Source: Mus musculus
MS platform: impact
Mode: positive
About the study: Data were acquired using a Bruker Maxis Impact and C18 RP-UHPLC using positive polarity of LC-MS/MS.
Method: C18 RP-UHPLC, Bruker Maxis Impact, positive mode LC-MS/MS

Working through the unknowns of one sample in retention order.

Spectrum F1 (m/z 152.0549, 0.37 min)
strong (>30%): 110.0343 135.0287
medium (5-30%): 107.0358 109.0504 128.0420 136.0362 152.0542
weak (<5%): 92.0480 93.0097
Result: Neutral losses: NH3 to 135.0287. By mass alone: 110.0343 C4H4N3O+.

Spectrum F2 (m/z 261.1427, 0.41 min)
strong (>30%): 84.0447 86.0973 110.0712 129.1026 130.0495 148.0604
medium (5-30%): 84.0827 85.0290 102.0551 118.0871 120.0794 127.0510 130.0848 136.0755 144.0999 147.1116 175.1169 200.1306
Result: By mass alone: 148.0604 C5H10NO4+, 130.0495 C5H8NO3+, 110.0712 C5H8N3+, 102.0551 C4H8NO2+.

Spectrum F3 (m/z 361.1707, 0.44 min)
strong (>30%): 84.0447 [C4H6NO+] 102.0551 [C4H8NO2+] 118.0861 [C5H12NO2+] 127.0859 [C6H11N2O+] 139.0492 [C6H7N2O2+] 152.0680 157.0596 [C6H9N2O3+] 181.0595 198.0831 199.0697 226.0813 [C9H12N3O4+] 263.1030 [C13H15N2O4+ (CH10N2O3 lost)] 280.1285 [C13H18N3O4+ (CH7NO3 lost)]
medium (5-30%): 130.0493 [C5H8NO3+] 136.0619 141.1023 [C7H13N2O+] 173.0901 216.0969 [C8H14N3O4+]
Result: Ion formula C14H25N4O7+; adduct and structure open. (p = 1.00)
